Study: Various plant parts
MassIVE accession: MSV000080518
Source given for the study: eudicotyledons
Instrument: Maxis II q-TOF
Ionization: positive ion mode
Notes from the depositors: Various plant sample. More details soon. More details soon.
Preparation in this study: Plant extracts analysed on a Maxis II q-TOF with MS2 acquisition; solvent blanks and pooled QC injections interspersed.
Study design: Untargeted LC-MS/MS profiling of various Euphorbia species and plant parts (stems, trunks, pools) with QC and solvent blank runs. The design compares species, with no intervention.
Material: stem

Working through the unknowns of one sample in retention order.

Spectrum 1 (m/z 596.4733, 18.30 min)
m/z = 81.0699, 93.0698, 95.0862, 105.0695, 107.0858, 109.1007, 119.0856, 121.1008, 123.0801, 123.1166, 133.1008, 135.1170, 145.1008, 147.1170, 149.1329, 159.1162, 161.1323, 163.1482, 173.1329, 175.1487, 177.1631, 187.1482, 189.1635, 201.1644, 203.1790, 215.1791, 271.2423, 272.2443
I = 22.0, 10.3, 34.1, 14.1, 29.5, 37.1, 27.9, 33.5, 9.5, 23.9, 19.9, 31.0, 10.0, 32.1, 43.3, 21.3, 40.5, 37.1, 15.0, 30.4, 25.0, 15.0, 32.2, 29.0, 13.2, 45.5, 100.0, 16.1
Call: Small ions: 95.0862 C7H11+. Formula candidates: C38H62NO4+, score 0.11.

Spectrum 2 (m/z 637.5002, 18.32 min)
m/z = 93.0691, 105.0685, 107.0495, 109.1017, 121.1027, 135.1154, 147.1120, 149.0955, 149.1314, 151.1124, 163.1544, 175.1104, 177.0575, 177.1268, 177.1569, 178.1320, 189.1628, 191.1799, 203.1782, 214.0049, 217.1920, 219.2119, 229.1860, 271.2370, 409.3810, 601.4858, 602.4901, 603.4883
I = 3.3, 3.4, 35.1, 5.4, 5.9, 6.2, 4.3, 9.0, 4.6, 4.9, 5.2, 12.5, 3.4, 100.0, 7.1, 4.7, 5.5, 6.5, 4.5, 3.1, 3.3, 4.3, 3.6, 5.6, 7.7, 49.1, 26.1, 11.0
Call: Small ions: 163.1544 C6H19N4O+, 109.1017 C8H13+.

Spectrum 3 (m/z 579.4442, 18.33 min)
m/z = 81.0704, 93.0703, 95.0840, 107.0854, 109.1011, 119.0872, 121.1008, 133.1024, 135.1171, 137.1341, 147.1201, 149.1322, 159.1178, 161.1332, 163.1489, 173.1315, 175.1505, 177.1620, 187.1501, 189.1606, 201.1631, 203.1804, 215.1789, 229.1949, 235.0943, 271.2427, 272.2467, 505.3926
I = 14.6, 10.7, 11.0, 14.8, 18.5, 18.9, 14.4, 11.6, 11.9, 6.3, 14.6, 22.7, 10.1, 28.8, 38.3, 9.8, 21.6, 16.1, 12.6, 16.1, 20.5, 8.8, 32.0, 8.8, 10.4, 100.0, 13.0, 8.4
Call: Small ions: 163.1489 C12H19+, 137.1341 C10H17+, 135.1171 C10H15+, 93.0703 C7H9+, 81.0704 C6H9+.

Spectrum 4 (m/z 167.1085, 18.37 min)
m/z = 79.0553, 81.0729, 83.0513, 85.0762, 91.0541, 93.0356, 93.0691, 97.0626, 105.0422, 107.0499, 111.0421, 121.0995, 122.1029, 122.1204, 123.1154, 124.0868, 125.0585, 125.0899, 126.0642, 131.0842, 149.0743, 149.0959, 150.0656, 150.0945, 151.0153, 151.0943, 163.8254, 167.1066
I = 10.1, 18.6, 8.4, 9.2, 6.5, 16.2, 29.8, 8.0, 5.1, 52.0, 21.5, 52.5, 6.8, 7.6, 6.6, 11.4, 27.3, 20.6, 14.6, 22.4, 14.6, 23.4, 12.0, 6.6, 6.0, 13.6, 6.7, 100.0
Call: Formula candidates: C10H15O2+, score 0.79. The first would be C10H14O2 as [M+H]+. If C10H15O2+: peaks explained: 149.0959 C10H13O+, 131.0842 C10H11+, 125.0585 C7H9O2+, 123.1154 C9H15+, 111.0421 C6H7O2+, 107.0499 C7H7O+, 93.0691 C7H9+, 91.0541 C7H7+, 79.0553 C6H7+.

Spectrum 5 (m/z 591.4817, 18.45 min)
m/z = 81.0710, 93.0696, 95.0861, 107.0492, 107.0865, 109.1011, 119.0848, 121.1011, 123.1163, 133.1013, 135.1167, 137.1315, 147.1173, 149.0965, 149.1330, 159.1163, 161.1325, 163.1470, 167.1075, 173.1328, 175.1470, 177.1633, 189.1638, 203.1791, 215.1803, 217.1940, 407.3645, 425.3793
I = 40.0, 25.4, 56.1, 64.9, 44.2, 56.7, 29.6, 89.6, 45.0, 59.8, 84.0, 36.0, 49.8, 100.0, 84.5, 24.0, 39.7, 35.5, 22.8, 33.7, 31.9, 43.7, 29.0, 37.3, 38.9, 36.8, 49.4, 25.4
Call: Formula candidates: C33H67O8+, score 0.55; C40H63O3+, score 0.13. The first would be C33H66O8 as [M+H]+. If C33H67O8+: main product ions: 217.1940 C16H25+, 215.1803 C16H23+, 203.1791 C15H23+, 189.1638 C14H21+, 177.1633 C13H21+, 175.1470 C13H19+, 173.1328 C13H17+, 167.1075 C10H15O2+, 163.1470 C12H19+, 161.1325 C12H17+, 159.1163 C12H15+, 149.0965 C10H13O+, 147.1173 C11H15+, 137.1315 C10H17+, 135.1167 C10H15+, 133.1013 C10H13+, 123.1163 C9H15+, 119.0848 C9H11+, 109.1011 C8H13+, 107.0865 C8H11+, 107.0492 C7H7O+, 95.0861 C7H11+, 93.0696 C7H9+, 81.0710 C6H9+.

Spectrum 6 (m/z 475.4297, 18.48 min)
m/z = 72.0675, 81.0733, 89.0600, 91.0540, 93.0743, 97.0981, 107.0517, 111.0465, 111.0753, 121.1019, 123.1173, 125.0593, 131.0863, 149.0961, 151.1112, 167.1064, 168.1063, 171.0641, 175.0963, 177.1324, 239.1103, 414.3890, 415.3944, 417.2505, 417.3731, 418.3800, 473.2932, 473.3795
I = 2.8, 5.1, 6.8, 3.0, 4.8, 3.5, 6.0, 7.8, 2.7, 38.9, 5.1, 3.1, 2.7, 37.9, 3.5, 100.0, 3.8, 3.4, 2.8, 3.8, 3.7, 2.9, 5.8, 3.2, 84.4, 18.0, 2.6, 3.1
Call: Small ions: 123.1173 C9H15+, 89.0600 C4H9O2+.

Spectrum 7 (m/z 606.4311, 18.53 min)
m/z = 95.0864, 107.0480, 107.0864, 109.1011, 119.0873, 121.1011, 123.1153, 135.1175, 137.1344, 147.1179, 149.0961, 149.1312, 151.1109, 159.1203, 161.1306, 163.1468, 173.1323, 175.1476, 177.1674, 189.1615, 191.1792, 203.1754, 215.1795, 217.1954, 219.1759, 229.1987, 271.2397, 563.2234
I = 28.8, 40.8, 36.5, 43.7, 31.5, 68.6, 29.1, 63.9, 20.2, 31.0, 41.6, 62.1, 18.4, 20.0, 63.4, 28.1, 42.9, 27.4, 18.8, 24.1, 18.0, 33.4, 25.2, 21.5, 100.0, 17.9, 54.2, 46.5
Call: Small ions: 135.1175 C10H15+, 107.0864 C8H11+, 95.0864 C7H11+. Formula candidates: C42H56NO2+, score 0.26.

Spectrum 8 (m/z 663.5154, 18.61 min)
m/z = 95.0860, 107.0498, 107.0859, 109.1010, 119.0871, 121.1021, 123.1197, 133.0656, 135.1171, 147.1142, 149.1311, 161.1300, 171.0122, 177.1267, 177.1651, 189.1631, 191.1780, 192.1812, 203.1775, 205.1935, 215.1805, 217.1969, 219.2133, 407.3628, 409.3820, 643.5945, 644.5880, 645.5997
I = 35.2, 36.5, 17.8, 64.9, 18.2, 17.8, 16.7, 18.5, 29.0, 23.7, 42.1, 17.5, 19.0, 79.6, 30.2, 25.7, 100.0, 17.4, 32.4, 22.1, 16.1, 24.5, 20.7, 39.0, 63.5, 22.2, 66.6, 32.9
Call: Ion formula probably C42H67N2O4+. This ion alone may not settle the call.
Peaks:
  95.0860 = C7H11+
  107.0498 = C7H7O+
  107.0859 = C8H11+
  109.1010 = C8H13+
  119.0871 = C9H11+
  133.0656 = C9H9O+
  135.1171 = C10H15+
  147.1142 = C6H15N2O2+
  161.1300 = C7H17N2O2+
  177.1267 = C12H17O+
  177.1651 = C13H21+
  189.1631 = C14H21+
  191.1780 = C14H23+
  203.1775 = C15H23+
  205.1935 = C15H25+
  215.1805 = C16H23+
  217.1969 = C16H25+

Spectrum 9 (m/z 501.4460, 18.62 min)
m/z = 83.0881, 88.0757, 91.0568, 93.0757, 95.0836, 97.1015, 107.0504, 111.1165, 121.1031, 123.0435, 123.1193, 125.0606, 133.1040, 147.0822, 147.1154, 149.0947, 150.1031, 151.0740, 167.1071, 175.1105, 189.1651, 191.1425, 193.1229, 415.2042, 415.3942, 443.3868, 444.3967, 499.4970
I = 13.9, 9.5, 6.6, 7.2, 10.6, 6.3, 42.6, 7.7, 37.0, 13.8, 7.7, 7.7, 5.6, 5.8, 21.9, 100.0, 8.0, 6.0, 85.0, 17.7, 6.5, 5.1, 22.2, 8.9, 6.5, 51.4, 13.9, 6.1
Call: Ion formula probably C32H57N2O2+. This ion alone may not settle the call.
Peaks:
  88.0757 = C4H10NO+
  95.0836 = C7H11+
  97.1015 = C7H13+
  107.0504 = C7H7O+
  111.1165 = C8H15+
  123.0435 = C7H7O2+
  125.0606 = C7H9O2+
  147.1154 = C11H15+
  149.0947 = C10H13O+
  151.0740 = C9H11O2+
  167.1071 = C10H15O2+
  175.1105 = C12H15O+
  189.1651 = C14H21+
  191.1425 = C13H19O+
  193.1229 = C12H17O2+
  415.3942 = C29H51O+ loss of C3H6N2O
  443.3868 = C30H51O2+ loss of C2H6N2

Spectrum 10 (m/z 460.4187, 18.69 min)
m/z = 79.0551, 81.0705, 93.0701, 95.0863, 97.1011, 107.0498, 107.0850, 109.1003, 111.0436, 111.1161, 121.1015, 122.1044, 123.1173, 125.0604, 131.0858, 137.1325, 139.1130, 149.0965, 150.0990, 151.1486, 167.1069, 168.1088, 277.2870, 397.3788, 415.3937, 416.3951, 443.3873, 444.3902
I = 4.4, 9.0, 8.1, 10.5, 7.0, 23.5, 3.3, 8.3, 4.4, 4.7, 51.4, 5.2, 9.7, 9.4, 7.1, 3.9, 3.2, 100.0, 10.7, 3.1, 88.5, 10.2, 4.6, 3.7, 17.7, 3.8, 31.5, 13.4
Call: Ion formula probably C30H54NO2+.
Peaks:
  79.0551 = C6H7+
  81.0705 = C6H9+
  93.0701 = C7H9+
  95.0863 = C7H11+
  97.1011 = C7H13+
  107.0498 = C7H7O+
  109.1003 = C8H13+
  111.0436 = C6H7O2+
  111.1161 = C8H15+
  123.1173 = C9H15+
  125.0604 = C7H9O2+
  131.0858 = C10H11+
  149.0965 = C10H13O+
  167.1069 = C10H15O2+
  277.2870 = C20H37+
  415.3937 = C29H51O+ loss of CH3NO
  443.3873 = C30H51O2+ loss of NH3

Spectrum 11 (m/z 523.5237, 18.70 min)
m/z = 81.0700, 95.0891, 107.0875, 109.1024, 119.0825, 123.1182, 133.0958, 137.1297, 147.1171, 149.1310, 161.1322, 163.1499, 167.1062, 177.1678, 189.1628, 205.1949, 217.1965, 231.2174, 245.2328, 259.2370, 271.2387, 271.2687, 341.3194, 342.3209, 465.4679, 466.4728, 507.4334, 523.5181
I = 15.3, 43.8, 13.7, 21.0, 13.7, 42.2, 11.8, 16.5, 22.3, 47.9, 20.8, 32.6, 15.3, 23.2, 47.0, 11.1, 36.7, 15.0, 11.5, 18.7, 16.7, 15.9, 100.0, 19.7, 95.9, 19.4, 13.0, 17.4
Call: Ion formula probably C33H67N2O2+. This ion alone may not settle the call.
Peaks:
  81.0700 = C6H9+
  109.1024 = C8H13+
  119.0825 = C4H11N2O2+
  123.1182 = C9H15+
  133.0958 = C5H13N2O2+
  147.1171 = C11H15+
  161.1322 = C12H17+
  167.1062 = C10H15O2+
  189.1628 = C14H21+
  205.1949 = C15H25+
  217.1965 = C16H25+
  259.2370 = C14H31N2O2+
  341.3194 = C20H41N2O2+
  465.4679 = C31H61O2+ loss of C2H6N2
  523.5181 = C33H67N2O2+ precursor

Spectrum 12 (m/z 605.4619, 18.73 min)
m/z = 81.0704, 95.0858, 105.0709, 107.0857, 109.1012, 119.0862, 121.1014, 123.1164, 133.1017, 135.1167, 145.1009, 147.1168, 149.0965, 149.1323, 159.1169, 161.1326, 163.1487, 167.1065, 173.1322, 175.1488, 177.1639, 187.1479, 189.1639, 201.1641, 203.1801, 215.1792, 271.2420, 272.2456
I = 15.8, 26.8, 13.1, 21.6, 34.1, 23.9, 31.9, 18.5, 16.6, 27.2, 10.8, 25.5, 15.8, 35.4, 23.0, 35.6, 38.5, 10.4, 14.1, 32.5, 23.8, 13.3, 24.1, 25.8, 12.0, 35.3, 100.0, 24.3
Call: Ion formula probably C40H61O4+.
Peaks:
  81.0704 = C6H9+
  95.0858 = C7H11+
  105.0709 = C8H9+
  107.0857 = C8H11+
  109.1012 = C8H13+
  119.0862 = C9H11+
  123.1164 = C9H15+
  133.1017 = C10H13+
  135.1167 = C10H15+
  145.1009 = C11H13+
  147.1168 = C11H15+
  149.0965 = C10H13O+
  159.1169 = C12H15+
  161.1326 = C12H17+
  163.1487 = C12H19+
  167.1065 = C10H15O2+
  173.1322 = C13H17+
  175.1488 = C13H19+
  177.1639 = C13H21+
  187.1479 = C14H19+
  189.1639 = C14H21+
  201.1641 = C15H21+
  203.1801 = C15H23+
  215.1792 = C16H23+
  271.2420 = C20H31+

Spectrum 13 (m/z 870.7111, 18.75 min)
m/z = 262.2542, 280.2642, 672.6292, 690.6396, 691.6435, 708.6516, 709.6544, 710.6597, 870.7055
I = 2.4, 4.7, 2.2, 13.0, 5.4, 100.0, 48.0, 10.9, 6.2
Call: Ion C50H96NO10+, likely [M+H]+ of C50H95NO10; structure open.
Peaks:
  280.2642 = C18H34NO+
  690.6396 = C44H84NO4+
  708.6516 = C44H86NO5+
  870.7055 = C50H96NO10+ precursor

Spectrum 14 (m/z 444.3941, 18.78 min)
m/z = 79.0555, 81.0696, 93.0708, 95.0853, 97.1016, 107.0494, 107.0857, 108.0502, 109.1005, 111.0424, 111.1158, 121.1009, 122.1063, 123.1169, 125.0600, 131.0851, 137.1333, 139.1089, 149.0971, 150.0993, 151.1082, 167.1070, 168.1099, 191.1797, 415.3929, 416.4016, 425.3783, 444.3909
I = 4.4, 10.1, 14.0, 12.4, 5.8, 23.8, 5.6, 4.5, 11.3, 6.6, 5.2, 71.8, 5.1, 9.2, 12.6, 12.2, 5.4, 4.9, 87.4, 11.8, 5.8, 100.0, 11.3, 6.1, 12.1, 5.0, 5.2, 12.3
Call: Ion formula probably C30H51O2+. What was isolated is the M+1 isotope of that ion.

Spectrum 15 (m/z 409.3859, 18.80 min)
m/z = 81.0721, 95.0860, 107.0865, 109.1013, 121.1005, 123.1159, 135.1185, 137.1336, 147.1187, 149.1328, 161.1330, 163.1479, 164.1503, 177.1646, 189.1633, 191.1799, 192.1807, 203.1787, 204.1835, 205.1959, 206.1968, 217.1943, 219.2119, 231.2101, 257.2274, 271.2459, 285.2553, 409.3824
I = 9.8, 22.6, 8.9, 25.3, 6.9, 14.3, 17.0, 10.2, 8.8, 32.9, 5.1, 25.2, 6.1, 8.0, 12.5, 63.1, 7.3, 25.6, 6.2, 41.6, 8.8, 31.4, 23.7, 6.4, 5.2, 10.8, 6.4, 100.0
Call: Ion formula probably C30H49+. This scan alone may not settle the call.
Peaks:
  95.0860 = C7H11+
  107.0865 = C8H11+
  109.1013 = C8H13+
  123.1159 = C9H15+
  137.1336 = C10H17+
  161.1330 = C12H17+
  163.1479 = C12H19+
  177.1646 = C13H21+
  189.1633 = C14H21+
  191.1799 = C14H23+
  203.1787 = C15H23+
  205.1959 = C15H25+
  217.1943 = C16H25+
  219.2119 = C16H27+
  231.2101 = C17H27+
  257.2274 = C19H29+
  285.2553 = C21H33+
  409.3824 = C30H49+ precursor

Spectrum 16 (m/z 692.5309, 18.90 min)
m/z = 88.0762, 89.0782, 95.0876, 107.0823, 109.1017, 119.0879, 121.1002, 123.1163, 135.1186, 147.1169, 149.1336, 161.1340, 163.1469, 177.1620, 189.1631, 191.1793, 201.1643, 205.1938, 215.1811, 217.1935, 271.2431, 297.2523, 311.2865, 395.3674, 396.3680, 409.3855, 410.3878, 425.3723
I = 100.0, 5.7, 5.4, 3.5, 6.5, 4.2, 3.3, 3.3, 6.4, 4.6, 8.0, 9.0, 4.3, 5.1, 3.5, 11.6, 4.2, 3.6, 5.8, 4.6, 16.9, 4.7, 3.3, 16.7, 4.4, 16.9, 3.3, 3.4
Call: Small ions: 109.1017 C8H13+, 88.0762 C4H10NO+.

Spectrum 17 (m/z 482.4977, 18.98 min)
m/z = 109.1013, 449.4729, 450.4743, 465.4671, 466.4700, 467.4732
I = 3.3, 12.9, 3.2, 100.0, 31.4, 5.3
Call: Ion C31H64NO2+, likely [M+NH4]+ of C31H60O2; structure open.
Structure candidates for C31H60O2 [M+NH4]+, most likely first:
  12,14-Hentriacontanedione, CCCCCCCCCCCCCCCCCC(=O)CC(=O)CCCCCCCCCCC, p=0.08
  hentriacontane-2,20-dione, CCCCCCCCCCCC(=O)CCCCCCCCCCCCCCCCCC(C)=O, p=0.05
  hentriacontane-2,18-dione, CCCCCCCCCCCCCC(=O)CCCCCCCCCCCCCCCC(C)=O, p=0.03
  not listed, p=0.84
Peaks:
  465.4671 = C31H61O2+ loss of NH3

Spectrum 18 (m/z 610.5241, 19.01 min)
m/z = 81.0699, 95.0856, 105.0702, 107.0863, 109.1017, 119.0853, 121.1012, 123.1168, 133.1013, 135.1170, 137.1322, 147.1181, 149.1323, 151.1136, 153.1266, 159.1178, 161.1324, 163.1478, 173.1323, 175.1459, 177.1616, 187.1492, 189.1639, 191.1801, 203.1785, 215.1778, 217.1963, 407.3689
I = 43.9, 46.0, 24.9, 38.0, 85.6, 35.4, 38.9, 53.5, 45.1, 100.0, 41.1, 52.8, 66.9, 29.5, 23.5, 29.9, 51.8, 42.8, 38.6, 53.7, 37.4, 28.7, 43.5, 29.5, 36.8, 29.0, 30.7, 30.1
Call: Ion C40H68NO3+, likely [M+NH4]+ of C40H64O3; structure open.
Peaks:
  81.0699 = C6H9+
  95.0856 = C7H11+
  105.0702 = C8H9+
  107.0863 = C8H11+
  109.1017 = C8H13+
  119.0853 = C9H11+
  123.1168 = C9H15+
  133.1013 = C10H13+
  135.1170 = C10H15+
  137.1322 = C10H17+
  147.1181 = C11H15+
  153.1266 = C10H17O+
  159.1178 = C12H15+
  161.1324 = C12H17+
  163.1478 = C12H19+
  173.1323 = C13H17+
  175.1459 = C13H19+
  177.1616 = C13H21+
  187.1492 = C14H19+
  189.1639 = C14H21+
  191.1801 = C14H23+
  203.1785 = C15H23+
  215.1778 = C16H23+
  217.1963 = C16H25+
  407.3689 = C30H47+

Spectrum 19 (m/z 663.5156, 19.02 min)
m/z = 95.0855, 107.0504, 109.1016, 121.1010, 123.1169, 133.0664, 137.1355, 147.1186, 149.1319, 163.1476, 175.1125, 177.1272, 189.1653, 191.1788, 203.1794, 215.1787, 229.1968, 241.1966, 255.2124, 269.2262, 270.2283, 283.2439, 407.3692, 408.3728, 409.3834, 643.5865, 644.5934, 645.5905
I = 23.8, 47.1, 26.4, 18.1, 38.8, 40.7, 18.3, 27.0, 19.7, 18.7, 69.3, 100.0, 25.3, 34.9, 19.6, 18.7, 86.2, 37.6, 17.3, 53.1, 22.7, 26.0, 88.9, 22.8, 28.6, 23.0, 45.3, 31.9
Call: Ion formula probably C42H67N2O4+. This ion alone may not settle the call.
Peaks:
  95.0855 = C7H11+
  107.0504 = C7H7O+
  109.1016 = C8H13+
  123.1169 = C9H15+
  133.0664 = C9H9O+
  163.1476 = C12H19+
  175.1125 = C12H15O+
  177.1272 = C12H17O+
  189.1653 = C14H21+
  191.1788 = C14H23+
  203.1794 = C15H23+
  215.1787 = C16H23+
  229.1968 = C17H25+
  241.1966 = C18H25+
  255.2124 = C19H27+
  269.2262 = C20H29+
  283.2439 = C21H31+
  407.3692 = C30H47+
  409.3834 = C30H49+
